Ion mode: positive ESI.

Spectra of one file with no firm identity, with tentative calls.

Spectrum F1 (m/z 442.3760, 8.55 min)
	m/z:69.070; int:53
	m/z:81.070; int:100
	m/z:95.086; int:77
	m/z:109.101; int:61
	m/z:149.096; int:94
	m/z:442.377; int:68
Ion C30H49O2+, likely [M+H]+ of C30H48O2; structure open. Class: Prenol lipids. The selected precursor is its M+1 isotope peak. (p = 0.78)

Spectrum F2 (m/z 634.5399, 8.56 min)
	m/z:71.086; int:31; ann:C5H11+
	m/z:82.065; int:32; ann:C5H8N+
	m/z:94.065; int:33; ann:C6H8N+
	m/z:598.519; int:100; ann:C39H68NO3+ (2 H2O lost)
A weak lead: Cer 39:4;O4, C39H71NO5, [M+H]+. This scan alone may not settle the call. (p = 0.52)

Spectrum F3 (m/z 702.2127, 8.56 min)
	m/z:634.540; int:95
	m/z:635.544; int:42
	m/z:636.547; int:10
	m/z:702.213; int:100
Reads as siloxane background ion. This scan alone may not settle the call. (p = 0.93)

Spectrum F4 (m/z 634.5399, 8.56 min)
	m/z:191.143; int:10; ann:C13H19O+
	m/z:286.217; int:10; ann:C19H28NO+
	m/z:287.200; int:9; ann:C19H27O2+
	m/z:580.509; int:11; ann:C39H66NO2+ (3 H2O lost)
	m/z:598.519; int:100; ann:C39H68NO3+ (2 H2O lost)
	m/z:616.529; int:65; ann:C39H70NO4+ (H2O lost)
	m/z:634.545; int:14; ann:C39H72NO5+ precursor
Tentative composition C39H72NO5+. (p = 0.75)

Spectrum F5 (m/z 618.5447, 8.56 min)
	m/z:590.514; int:100; ann:C37H68NO4+ (C2H4 lost)
	m/z:591.517; int:42
	m/z:592.520; int:8
	m/z:618.545; int:78; ann:C39H72NO4+ precursor
Ion C39H72NO4+, likely [M+H]+ of C39H71NO4; structure open. This scan alone may not settle the call. (p = 0.82)

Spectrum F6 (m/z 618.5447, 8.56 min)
	m/z:71.086; int:37; ann:C5H11+
	m/z:82.065; int:60; ann:C5H8N+
	m/z:174.128; int:74; ann:C12H16N+
	m/z:288.233; int:36; ann:C19H30NO+
	m/z:600.534; int:100; ann:C39H70NO3+ (H2O lost)
Ion C39H72NO4+, likely [M+H]+ of C39H71NO4; structure open. This scan alone may not settle the call. (p = 0.82)

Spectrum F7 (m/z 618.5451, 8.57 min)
	m/z:71.086; int:36; ann:C5H11+
	m/z:82.065; int:68; ann:C5H8N+
	m/z:174.128; int:82; ann:C12H16N+
	m/z:288.232; int:42; ann:C19H30NO+
	m/z:600.535; int:100; ann:C39H70NO3+ (H2O lost)
Ion C39H72NO4+, likely [M+H]+ of C39H71NO4; structure open. This scan alone may not settle the call. (p = 0.82)

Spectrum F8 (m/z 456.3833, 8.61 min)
	m/z:69.033; int:15; ann:C4H5O+
	m/z:81.070; int:27; ann:C6H9+
	m/z:95.085; int:35; ann:C7H11+
	m/z:107.086; int:23; ann:C8H11+
	m/z:109.101; int:29; ann:C8H13+
	m/z:121.101; int:16; ann:C9H13+
	m/z:125.096; int:26; ann:C8H13O+
	m/z:151.112; int:20; ann:C10H15O+
	m/z:228.232; int:37; ann:C14H30NO+
	m/z:421.346; int:23; ann:C30H45O+ (H2O + NH3 lost)
	m/z:438.430; int:100
	m/z:439.358; int:39; ann:C30H47O2+ (NH3 lost)
Tentative composition C30H50NO2+. (p = 0.70)

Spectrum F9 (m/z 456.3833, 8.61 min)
	m/z:81.070; int:34; ann:C6H9+
	m/z:95.085; int:44; ann:C7H11+
	m/z:107.085; int:41; ann:C8H11+
	m/z:109.101; int:43; ann:C8H13+
	m/z:121.101; int:24; ann:C9H13+
	m/z:125.096; int:44; ann:C8H13O+
	m/z:135.117; int:24; ann:C10H15+
	m/z:151.112; int:27; ann:C10H15O+
	m/z:228.232; int:34; ann:C14H30NO+
	m/z:421.346; int:51; ann:C30H45O+ (H2O + NH3 lost)
	m/z:438.431; int:100
	m/z:439.357; int:86; ann:C30H47O2+ (NH3 lost)
Tentative composition C30H50NO2+. (p = 0.70)

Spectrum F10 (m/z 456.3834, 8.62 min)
	m/z:81.070; int:30; ann:C6H9+
	m/z:95.086; int:37; ann:C7H11+
	m/z:107.085; int:31; ann:C8H11+
	m/z:109.101; int:35; ann:C8H13+
	m/z:121.101; int:19; ann:C9H13+
	m/z:125.096; int:35; ann:C8H13O+
	m/z:151.111; int:23; ann:C10H15O+
	m/z:228.232; int:34; ann:C14H30NO+
	m/z:421.347; int:32; ann:C30H45O+ (H2O + NH3 lost)
	m/z:438.431; int:100
	m/z:439.357; int:67; ann:C30H47O2+ (NH3 lost)
Tentative composition C30H50NO2+. (p = 0.70)

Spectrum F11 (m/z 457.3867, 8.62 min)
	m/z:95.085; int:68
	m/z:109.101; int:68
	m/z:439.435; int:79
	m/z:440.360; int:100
The ion is C30H50NO2+. The selected precursor is its M+1 isotope peak.

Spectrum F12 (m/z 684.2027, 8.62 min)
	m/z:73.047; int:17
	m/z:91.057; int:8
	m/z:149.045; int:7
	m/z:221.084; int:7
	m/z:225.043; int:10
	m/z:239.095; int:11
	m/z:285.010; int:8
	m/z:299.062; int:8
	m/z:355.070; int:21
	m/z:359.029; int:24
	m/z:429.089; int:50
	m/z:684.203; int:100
Reads as siloxane background ion. (p = 0.95)

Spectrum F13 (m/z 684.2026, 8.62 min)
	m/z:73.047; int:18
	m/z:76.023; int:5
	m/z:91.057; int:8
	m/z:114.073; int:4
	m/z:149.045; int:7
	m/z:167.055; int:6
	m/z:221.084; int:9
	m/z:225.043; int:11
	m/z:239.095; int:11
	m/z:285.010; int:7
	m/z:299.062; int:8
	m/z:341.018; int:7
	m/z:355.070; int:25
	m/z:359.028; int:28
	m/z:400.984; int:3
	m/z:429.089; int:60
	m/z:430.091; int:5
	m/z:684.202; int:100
Reads as siloxane background ion. (p = 0.95)

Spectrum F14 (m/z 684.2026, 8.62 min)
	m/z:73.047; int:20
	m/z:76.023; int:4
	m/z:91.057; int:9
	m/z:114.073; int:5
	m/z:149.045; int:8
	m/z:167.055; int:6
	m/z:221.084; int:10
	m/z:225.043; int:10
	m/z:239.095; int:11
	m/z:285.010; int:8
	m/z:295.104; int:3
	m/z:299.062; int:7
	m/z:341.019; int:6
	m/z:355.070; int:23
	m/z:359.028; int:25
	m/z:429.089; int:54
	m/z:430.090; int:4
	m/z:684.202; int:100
Reads as siloxane background ion. (p = 0.95)

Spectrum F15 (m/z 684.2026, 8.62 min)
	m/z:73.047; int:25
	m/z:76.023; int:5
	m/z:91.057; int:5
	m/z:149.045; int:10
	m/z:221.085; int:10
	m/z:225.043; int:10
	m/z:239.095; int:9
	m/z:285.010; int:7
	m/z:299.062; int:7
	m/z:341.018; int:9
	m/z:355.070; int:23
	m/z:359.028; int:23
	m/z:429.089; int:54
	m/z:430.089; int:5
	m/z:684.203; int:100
Reads as siloxane background ion. (p = 0.95)

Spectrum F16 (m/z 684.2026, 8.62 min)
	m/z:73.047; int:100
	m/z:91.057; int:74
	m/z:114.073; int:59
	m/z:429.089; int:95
Reads as siloxane background ion. (p = 0.95)

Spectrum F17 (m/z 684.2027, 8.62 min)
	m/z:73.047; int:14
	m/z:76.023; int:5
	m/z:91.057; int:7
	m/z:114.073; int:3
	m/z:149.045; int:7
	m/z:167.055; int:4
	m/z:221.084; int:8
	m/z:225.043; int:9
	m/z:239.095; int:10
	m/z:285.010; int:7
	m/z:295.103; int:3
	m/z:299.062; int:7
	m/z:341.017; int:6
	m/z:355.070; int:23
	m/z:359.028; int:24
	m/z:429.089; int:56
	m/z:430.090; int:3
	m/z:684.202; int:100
Reads as siloxane background ion. (p = 0.95)

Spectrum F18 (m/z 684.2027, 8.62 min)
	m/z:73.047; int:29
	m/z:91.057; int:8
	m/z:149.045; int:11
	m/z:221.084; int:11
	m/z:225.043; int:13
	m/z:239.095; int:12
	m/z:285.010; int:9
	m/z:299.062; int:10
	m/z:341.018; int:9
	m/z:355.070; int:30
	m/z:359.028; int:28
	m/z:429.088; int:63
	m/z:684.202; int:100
Reads as siloxane background ion. (p = 0.95)

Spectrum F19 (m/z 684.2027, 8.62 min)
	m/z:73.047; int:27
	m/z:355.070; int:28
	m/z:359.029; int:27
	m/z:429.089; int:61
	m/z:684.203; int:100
Reads as siloxane background ion. This scan alone may not settle the call. (p = 0.93)

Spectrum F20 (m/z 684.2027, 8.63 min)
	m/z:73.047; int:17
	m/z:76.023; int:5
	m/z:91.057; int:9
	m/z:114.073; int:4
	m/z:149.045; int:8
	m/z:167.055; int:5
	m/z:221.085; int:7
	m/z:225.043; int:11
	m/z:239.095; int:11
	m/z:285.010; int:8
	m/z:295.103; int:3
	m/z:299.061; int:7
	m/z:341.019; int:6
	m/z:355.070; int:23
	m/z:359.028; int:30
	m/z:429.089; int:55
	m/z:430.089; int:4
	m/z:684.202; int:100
Reads as siloxane background ion. (p = 0.95)

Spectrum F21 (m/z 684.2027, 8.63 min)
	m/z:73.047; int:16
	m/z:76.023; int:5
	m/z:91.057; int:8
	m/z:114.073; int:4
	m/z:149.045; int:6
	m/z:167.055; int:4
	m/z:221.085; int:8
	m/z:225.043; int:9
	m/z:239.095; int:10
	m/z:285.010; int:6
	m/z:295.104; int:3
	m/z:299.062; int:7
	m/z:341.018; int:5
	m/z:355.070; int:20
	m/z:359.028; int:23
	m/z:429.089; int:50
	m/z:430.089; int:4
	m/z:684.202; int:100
Reads as siloxane background ion. (p = 0.95)

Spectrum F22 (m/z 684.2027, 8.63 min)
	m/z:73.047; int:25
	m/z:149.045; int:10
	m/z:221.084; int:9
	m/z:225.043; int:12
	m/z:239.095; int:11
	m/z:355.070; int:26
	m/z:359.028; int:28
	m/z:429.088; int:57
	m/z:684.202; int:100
Reads as siloxane background ion. (p = 0.95)

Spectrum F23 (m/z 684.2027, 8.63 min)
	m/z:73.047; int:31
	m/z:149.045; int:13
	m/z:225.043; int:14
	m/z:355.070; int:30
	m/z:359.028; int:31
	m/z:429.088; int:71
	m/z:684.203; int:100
Reads as siloxane background ion. (p = 0.95)

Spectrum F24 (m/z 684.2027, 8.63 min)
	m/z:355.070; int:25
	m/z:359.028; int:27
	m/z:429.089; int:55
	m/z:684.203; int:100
Reads as siloxane background ion. This scan alone may not settle the call. (p = 0.93)

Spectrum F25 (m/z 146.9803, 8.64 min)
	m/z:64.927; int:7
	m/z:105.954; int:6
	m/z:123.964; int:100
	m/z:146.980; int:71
Likely magnesium adduct ion: MgC2H4N2O2Cl+. (p = 0.69)
